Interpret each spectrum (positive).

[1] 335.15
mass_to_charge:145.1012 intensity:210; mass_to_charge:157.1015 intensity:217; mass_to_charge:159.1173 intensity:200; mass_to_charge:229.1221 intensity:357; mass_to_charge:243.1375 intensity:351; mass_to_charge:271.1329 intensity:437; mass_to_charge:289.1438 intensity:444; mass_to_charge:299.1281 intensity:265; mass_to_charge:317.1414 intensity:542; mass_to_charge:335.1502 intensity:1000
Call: No formula scored well. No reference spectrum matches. Retention time: 304 s.

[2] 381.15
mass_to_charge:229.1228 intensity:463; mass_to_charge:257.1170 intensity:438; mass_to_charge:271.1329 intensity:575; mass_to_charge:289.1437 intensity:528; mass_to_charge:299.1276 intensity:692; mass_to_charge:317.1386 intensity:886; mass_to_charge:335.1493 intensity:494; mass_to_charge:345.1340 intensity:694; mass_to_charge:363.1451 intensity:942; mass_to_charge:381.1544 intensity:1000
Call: No formula scored well. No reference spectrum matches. Retention time: 305 s.

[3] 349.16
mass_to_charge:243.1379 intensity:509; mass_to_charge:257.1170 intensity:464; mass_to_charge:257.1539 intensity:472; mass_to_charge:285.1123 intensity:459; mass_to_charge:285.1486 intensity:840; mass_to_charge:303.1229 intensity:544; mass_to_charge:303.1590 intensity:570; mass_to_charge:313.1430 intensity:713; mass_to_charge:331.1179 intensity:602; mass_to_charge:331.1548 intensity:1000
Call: No formula scored well. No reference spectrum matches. Retention time: 306 s.

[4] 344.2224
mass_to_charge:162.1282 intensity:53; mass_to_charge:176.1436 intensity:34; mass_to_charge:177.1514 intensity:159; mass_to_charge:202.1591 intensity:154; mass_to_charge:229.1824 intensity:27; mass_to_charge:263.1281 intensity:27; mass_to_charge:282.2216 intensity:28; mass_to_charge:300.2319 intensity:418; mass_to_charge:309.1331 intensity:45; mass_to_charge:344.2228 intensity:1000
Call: Low-mass fragments fit 162.1282 C11H16N+. No formula scored well. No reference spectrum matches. Retention time: 307 s.

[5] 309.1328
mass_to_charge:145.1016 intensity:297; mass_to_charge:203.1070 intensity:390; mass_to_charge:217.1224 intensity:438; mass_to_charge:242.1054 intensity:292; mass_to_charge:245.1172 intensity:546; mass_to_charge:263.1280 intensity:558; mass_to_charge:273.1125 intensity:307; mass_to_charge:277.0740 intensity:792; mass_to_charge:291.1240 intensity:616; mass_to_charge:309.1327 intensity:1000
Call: No formula scored well. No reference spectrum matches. Retention time: 307 s.

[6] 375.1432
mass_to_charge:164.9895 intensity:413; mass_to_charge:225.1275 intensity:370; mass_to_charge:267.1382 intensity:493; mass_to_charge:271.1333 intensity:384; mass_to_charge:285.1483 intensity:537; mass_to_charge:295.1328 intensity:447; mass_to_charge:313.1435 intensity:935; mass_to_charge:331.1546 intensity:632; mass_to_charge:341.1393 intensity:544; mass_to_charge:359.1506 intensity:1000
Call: No formula scored well. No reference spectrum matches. Retention time: 310 s.

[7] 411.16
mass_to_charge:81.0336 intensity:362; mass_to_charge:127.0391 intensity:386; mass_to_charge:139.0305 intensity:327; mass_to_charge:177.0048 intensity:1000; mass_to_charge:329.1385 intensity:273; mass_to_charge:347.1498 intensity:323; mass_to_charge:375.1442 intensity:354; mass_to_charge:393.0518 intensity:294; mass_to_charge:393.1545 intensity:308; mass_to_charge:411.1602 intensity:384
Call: Low-mass fragments fit 127.0391 C6H7O3+, 81.0336 C5H5O+. No formula scored well. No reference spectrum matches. Retention time: 311 s.

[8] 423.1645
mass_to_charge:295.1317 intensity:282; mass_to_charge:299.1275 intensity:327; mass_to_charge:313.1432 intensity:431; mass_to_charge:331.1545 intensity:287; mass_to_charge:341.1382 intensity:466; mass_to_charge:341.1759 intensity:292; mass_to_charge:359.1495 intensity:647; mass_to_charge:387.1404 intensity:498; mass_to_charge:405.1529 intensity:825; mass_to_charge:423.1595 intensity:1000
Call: No formula scored well. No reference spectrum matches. Retention time: 312 s.

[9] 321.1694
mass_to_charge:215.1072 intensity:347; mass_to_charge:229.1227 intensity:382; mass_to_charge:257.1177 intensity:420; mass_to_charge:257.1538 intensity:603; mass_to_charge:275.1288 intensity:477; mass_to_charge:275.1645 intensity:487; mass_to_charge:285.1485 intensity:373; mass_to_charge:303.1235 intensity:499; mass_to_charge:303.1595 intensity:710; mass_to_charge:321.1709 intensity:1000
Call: No formula scored well. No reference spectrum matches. Retention time: 314 s.

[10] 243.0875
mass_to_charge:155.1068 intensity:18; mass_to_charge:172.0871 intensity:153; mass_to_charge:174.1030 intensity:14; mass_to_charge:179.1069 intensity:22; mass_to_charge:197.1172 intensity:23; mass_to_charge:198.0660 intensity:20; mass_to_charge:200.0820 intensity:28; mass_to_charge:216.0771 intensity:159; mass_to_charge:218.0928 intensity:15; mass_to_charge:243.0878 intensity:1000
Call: Low-mass fragments fit 174.1030 C10H12N3+, 172.0871 C10H10N3+, 155.1068 C9H15O2+. No formula scored well. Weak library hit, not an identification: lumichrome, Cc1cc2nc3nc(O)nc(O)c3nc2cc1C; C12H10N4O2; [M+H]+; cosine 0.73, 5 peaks. Retention time: 315 s.

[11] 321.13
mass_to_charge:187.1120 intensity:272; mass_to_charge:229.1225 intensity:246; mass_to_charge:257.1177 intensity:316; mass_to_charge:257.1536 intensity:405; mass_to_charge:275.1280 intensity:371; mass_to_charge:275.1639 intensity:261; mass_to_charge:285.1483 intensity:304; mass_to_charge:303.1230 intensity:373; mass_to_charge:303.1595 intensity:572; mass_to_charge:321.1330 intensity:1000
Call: No formula scored well. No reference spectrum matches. Retention time: 316 s.

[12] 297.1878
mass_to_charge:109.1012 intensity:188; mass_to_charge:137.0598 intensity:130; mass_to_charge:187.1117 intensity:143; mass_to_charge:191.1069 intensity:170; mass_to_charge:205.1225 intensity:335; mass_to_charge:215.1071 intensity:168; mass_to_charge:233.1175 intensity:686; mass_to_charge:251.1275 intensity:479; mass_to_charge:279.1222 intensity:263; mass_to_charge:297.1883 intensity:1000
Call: Low-mass fragments fit 109.1012 C8H13+. No formula scored well. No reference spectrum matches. Retention time: 316 s.

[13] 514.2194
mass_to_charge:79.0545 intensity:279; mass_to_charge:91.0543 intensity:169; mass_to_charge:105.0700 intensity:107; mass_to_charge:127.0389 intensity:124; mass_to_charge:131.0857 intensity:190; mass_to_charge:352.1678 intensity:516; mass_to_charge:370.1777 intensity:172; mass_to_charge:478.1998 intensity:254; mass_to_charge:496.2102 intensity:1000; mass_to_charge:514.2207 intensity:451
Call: Low-mass fragments fit 131.0857 C10H11+, 127.0389 C6H7O3+, 105.0700 C8H9+, 91.0543 C7H7+, 79.0545 C6H7+. No formula scored well. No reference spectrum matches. Retention time: 318 s.

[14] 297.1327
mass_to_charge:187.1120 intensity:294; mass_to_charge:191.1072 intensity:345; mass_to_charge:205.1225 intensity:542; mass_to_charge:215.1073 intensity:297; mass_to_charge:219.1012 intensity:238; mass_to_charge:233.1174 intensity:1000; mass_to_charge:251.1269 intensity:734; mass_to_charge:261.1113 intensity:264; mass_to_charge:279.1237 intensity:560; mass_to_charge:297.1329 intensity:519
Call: No formula scored well. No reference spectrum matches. Retention time: 319 s.

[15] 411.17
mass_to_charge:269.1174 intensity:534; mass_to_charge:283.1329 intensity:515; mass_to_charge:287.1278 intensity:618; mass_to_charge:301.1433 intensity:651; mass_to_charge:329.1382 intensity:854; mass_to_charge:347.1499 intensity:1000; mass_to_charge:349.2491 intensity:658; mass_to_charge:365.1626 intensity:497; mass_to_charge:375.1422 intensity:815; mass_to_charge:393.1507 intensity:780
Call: Likely calcium adduct ion: CaC16H34NO6Cl+. A better scan would help confirm this. Retention time: 319 s.

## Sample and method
Source given for the study: environmental samples
Mass spectrometer: Q Exactive
Extract: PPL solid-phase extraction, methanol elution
Material: seawater dissolved organic matter
Method: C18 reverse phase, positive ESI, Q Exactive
Latitude and longitude as deposited: 34.85 N, 121.47 W
Project: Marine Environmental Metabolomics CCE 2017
